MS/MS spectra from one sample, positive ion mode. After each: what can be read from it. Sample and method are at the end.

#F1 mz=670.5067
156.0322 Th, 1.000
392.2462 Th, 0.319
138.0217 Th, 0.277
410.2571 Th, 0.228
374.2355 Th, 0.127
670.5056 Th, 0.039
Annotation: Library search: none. Ranked ion formulas (unconfirmed): C38H72NO6S+ 0.59. Under C38H72NO6S+: main product ions: 410.2571 C19H40NO6S+, 392.2462 C19H38NO5S+, 374.2355 C19H36NO4S+, 156.0322 C3H10NO4S+, 138.0217 C3H8NO3S+. Eluted at 16.6 min.

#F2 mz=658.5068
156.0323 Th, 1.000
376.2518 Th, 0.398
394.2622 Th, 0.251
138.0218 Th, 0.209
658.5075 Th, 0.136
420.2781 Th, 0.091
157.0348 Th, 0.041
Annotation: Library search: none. Ranked ion formulas (unconfirmed): C37H72NO6S+ 0.36. Eluted at 17.1 min.

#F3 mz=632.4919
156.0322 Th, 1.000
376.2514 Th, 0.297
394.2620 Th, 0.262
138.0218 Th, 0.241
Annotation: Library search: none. Ranked ion formulas (unconfirmed): C35H70NO6S+ 0.57. Under C35H70NO6S+: fragments: 394.2620 C19H40NO5S+, 376.2514 C19H38NO4S+, 156.0322 C3H10NO4S+. Eluted at 16.6 min.

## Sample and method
Species: Ruegeria
Mass spectrometer: impact II
Extract: Lyophilized
Medium: agar
Strain: Ofav3-42
Project: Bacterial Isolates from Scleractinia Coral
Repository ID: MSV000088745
